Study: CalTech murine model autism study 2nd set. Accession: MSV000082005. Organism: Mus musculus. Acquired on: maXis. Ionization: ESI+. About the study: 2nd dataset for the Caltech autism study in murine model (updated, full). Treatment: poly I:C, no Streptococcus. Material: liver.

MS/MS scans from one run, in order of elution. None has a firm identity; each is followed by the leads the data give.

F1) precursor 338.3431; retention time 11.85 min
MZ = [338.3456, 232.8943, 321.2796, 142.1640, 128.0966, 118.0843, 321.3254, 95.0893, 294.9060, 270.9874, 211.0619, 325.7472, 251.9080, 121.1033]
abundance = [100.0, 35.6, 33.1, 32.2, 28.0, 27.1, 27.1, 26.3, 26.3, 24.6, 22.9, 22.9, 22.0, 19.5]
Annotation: Best ion formula, uncertain: C22H44NO+. This scan alone may not settle the call.

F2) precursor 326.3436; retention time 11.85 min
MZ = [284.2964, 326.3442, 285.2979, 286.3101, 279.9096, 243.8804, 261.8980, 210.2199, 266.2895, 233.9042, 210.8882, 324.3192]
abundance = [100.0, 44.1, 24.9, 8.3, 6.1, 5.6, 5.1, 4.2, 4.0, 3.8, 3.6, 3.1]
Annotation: Best ion formula, uncertain: C21H44NO+.
Peak assignments: 326.3442: precursor; 286.3101: C18H40NO+; 284.2964: C18H38NO+

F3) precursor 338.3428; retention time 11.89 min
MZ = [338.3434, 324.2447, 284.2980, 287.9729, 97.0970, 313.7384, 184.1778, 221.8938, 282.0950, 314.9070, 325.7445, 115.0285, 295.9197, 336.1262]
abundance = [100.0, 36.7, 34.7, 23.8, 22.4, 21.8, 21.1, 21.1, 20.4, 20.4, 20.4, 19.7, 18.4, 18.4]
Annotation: Best ion formula, uncertain: C22H44NO+. This scan alone may not settle the call.

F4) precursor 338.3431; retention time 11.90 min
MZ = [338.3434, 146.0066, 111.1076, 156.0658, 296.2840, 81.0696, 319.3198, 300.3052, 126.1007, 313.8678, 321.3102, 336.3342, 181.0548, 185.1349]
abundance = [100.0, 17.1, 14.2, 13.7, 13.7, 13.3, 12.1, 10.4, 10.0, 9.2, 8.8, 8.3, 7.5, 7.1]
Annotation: Best ion formula, uncertain: C22H44NO+. This scan alone may not settle the call.

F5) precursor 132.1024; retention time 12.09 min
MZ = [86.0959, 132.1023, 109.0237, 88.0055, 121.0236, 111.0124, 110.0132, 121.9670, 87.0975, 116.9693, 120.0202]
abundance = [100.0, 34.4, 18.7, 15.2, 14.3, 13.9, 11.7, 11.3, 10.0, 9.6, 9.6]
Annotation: C6H14NO2+; most likely C6H13NO2 as [M+H]+. No structure assigned. This scan alone may not settle the call.
Peak assignments: 132.1023: precursor; 86.0959: C5H12N+
Ranked candidates for C6H13NO2 [M+H]+: Leucine, CC(C)CC(N)C(=O)O 0.20; Isoleucine, CCC(C)C(N)C(=O)O 0.05; something else 0.75

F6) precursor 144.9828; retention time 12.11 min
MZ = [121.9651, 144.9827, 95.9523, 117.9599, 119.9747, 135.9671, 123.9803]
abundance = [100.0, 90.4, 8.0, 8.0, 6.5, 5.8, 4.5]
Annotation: Reads as inorganic or metal-containing ion.

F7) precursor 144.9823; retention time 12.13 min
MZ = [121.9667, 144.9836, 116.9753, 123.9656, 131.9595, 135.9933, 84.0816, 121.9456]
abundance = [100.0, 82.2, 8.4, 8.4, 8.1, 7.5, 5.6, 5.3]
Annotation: Reads as inorganic or metal-containing ion.

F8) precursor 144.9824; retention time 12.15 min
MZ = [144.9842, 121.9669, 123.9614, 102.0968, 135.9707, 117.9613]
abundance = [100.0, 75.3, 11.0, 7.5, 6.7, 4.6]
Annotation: Reads as inorganic or metal-containing ion.

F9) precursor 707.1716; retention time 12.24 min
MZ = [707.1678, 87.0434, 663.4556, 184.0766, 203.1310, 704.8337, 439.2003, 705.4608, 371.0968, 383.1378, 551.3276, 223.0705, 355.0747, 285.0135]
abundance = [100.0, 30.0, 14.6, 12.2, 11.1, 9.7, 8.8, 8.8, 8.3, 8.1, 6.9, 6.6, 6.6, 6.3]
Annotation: Fragments with one fitting formula: 87.0434 C4H7O2+.

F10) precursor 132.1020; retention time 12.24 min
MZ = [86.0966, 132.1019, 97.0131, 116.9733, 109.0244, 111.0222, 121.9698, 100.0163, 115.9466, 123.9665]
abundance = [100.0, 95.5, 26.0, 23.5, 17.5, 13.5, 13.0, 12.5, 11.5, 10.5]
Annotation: Ion formula C6H14NO2+; adduct and structure open. This scan alone may not settle the call.

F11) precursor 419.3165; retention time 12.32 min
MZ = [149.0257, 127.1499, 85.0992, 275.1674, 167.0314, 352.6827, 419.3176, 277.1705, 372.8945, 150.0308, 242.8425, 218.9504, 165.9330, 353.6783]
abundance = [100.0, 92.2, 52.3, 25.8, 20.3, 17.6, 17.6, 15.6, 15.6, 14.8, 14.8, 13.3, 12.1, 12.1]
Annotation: Ion formula C26H43O4+; adduct and structure open. Much of the strong signal is not assigned to this ion.

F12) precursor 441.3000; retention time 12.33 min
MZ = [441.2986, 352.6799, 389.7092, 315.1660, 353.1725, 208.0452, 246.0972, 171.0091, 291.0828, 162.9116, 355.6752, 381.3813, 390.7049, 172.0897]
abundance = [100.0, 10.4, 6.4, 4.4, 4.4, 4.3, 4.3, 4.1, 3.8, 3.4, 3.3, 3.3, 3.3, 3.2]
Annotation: Best ion formula, uncertain: C26H42NaO4+. Another ion of the same compound would help confirm this.

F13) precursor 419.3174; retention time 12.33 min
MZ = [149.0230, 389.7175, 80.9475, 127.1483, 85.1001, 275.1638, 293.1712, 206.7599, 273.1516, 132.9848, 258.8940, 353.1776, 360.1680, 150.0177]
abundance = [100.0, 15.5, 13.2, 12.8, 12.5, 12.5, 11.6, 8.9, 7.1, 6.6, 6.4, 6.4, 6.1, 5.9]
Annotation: C26H43O4+; most likely C26H42O4 as [M+H]+. No structure assigned.
Peak assignments: 275.1638: C17H23O3+; 149.0230: C8H5O3+; 127.1483: C9H19+; 85.1001: C6H13+
Ranked candidates for C26H42O4 [M+H]+: Diisononyl phthalate, CC(C)CCCCCCOC(=O)c1ccccc1C(=O)OCCCCCCC(C)C 0.19; Octyl decyl phthalate, CCCCCCCCCCOC(=O)c1ccccc1C(=O)OCCCCCCCC 0.04; Dinonyl phthalate, CCCCCCCCCOC(=O)c1ccccc1C(=O)OCCCCCCCCC 0.03; something else 0.74

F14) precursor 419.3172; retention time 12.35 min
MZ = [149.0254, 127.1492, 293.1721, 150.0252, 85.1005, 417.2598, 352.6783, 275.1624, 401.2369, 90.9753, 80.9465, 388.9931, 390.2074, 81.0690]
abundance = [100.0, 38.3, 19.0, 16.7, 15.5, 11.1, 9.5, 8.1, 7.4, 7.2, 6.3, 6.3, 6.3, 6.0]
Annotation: Ion formula C26H43O4+; adduct and structure open. This scan alone may not settle the call. Much of the strong signal is not assigned to this ion.

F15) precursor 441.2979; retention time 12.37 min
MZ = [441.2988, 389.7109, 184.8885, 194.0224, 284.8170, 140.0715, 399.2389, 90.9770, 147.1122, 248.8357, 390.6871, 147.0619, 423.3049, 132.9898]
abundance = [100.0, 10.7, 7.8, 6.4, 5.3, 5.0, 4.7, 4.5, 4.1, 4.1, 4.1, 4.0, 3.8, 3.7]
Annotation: Ion formula C26H42NaO4+; adduct and structure open. Another ion of the same compound would help confirm this.

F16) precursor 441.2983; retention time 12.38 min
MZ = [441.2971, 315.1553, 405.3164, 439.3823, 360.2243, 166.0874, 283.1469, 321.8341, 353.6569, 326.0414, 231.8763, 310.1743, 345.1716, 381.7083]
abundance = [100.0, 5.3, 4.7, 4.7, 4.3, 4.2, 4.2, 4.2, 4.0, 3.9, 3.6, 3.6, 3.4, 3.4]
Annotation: Best ion formula, uncertain: C26H42NaO4+.

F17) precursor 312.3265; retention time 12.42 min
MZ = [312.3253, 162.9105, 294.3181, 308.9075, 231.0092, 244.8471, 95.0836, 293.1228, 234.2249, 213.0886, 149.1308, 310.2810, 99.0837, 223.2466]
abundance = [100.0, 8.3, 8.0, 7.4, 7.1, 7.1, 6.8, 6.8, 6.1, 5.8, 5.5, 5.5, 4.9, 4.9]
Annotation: Best ion formula, uncertain: C20H42NO+.

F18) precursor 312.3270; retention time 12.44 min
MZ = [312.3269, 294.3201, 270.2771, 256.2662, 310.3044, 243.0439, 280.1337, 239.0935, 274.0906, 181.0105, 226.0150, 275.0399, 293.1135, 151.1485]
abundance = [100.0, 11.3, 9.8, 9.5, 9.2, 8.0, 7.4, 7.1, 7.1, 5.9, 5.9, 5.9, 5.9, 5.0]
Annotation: Best ion formula, uncertain: C20H42NO+.

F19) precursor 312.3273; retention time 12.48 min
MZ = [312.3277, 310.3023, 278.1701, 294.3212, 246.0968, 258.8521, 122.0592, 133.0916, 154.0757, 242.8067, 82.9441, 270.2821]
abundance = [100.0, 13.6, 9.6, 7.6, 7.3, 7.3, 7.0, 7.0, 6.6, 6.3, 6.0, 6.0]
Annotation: Best ion formula, uncertain: C20H42NO+. This scan alone may not settle the call.

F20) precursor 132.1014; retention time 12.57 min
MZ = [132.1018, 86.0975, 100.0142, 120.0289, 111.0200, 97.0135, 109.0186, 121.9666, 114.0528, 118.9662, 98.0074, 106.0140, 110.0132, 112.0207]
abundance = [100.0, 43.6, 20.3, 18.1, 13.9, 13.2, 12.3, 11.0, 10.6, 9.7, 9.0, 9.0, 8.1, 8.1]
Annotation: Tentatively Leucine, CC(C)CC(N)C(=O)O or a related isomer (C6H13NO2, [M+H]+).

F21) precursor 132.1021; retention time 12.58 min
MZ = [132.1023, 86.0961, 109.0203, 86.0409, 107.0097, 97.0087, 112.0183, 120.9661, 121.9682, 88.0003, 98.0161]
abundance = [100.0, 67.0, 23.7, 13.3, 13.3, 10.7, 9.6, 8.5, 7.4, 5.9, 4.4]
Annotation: Tentatively Leucine, CC(C)CC(N)C(=O)O or a related isomer (C6H13NO2, [M+H]+).

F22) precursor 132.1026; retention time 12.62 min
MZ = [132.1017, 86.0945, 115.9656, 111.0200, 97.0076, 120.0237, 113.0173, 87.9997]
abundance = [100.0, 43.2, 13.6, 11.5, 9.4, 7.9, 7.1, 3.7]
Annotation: Best ion formula, uncertain: C6H14NO2+. This scan alone may not settle the call.

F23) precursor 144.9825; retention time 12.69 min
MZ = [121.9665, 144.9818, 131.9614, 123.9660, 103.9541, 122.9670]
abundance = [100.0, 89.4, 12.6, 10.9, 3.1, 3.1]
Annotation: Reads as inorganic or metal-containing ion.

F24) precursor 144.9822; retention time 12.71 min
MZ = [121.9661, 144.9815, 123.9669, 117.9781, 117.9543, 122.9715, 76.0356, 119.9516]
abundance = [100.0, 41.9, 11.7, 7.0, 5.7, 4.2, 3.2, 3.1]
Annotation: Reads as inorganic or metal-containing ion.

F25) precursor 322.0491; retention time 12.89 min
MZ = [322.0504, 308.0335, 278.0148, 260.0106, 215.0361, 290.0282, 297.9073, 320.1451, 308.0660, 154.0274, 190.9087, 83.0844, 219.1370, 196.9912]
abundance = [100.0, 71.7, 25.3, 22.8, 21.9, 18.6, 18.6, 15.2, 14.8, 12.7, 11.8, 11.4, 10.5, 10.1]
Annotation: Fragments with one fitting formula: 83.0844 C6H11+.

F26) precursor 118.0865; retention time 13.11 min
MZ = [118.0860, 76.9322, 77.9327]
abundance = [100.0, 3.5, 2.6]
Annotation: Best ion formula, uncertain: C5H12NO2+. This scan alone may not settle the call.

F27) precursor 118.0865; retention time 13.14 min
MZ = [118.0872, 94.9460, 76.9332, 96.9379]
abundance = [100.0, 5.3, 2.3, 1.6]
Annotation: Ion formula C5H12NO2+; adduct and structure open.

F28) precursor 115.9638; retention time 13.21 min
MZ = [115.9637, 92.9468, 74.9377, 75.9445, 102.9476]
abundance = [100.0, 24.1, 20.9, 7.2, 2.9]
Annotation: Reads as nickel adduct ion (NiC2H4NO+).

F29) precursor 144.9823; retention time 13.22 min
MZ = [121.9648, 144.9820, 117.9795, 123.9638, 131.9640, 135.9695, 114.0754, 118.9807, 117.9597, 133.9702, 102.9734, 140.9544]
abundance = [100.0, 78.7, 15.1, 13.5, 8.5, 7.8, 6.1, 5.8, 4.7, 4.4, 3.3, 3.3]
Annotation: Reads as inorganic or metal-containing ion.
